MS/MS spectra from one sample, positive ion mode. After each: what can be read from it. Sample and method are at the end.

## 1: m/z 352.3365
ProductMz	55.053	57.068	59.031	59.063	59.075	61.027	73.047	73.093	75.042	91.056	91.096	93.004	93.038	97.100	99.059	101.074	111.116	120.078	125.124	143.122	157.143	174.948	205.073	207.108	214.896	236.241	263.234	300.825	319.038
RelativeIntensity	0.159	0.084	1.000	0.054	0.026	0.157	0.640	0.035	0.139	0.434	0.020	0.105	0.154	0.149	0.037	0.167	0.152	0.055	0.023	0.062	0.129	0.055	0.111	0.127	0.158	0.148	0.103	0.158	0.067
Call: By mass alone: 111.116 C8H15+, 97.100 C7H13+, 61.027 C2H5O2+, 55.053 C4H7+. tR 5.7 min.

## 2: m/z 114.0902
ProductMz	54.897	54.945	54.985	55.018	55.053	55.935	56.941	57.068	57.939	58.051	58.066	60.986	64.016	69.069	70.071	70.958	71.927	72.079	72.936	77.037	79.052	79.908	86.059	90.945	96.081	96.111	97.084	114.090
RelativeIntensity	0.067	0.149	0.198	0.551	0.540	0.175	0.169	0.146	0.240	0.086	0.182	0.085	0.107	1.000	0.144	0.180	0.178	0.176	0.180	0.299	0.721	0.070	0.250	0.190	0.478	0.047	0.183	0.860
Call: Ion formula C6H12NO+; adduct and structure open. A better scan would help confirm this. tR 5.7 min.

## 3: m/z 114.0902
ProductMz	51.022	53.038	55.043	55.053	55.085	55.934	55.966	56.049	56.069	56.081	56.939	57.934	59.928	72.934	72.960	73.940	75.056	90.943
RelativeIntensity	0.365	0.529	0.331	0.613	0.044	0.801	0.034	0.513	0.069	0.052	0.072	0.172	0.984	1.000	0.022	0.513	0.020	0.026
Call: Likely formula C6H11NO ([M+H]+, ion C6H12NO+). Some main peaks are unassigned, so the spectrum may be mixed. tR 5.7 min.

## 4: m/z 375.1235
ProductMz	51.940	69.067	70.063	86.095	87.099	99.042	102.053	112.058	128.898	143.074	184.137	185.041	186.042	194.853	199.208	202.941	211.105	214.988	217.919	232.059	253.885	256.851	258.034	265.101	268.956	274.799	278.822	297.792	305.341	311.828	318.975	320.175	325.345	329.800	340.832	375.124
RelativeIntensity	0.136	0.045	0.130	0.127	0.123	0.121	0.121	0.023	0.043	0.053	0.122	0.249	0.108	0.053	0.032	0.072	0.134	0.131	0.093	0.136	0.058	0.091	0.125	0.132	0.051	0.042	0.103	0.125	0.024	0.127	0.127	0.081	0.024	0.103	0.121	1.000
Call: By mass alone: 102.053 C4H8NO2+, 86.095 C5H12N+. tR 5.7 min.

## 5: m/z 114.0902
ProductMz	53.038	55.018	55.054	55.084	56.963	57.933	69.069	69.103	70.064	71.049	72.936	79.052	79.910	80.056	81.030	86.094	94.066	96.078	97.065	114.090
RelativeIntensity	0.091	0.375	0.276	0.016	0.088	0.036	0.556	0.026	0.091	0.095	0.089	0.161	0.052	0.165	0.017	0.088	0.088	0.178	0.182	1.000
ann	C4H5+	C3H3O+	C4H7+	-	-	-	C5H9+	-	C4H8N+	C4H7O+	-	-	-	-	-	-	-	-	C6H9O+	precursor
Call: [M+H]+ of C6H11NO, probably Caprolactam, OC1=NCCCCC1. tR 5.8 min.
Possible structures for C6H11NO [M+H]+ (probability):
Caprolactam, OC1=NCCCCC1, p=0.77
6-methylpiperidin-2-one, CC1CCCC(=O)N1, p=0.03
not listed, p=0.20

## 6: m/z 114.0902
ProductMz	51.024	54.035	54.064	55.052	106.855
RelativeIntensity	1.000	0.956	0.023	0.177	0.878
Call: Ion formula C6H12NO+; adduct and structure open. A better scan would help confirm this. tR 5.8 min.

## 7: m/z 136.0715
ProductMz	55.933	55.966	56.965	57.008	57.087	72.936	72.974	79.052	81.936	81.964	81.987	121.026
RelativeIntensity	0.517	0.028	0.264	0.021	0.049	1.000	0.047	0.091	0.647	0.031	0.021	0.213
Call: Ion formula probably C6H11NNaO+. Another ion of the same compound would help confirm this. Some main peaks are unassigned, so the spectrum may be mixed. tR 5.8 min.

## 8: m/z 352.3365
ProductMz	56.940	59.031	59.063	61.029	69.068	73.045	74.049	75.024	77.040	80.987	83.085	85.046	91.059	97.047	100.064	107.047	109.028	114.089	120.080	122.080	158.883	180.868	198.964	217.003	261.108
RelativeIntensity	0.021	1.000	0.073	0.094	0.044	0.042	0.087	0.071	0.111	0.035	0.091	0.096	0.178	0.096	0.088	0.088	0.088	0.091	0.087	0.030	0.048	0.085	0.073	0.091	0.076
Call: By mass alone: 120.080 C8H10N+, 109.028 C6H5O2+, 83.085 C6H11+, 61.029 C2H5O2+. tR 5.8 min.

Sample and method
Source: Brachypodium distachyon
Mass spectrometer: 6520 Quadrupole Time-of-Flight LC/MS
Preparation in this study: Nutrient solution centrifuged, 1.6 mL dried and redissolved in 100 uL water; 20 uL injected on C18 (Hypersil Gold AQ) column, water/acetonitrile formic acid gradient, Agilent 6520 qTOF, positive mode, m/z 100-1500.
Material: plant growth solution
Strain: Bd21 and SBW25
Study: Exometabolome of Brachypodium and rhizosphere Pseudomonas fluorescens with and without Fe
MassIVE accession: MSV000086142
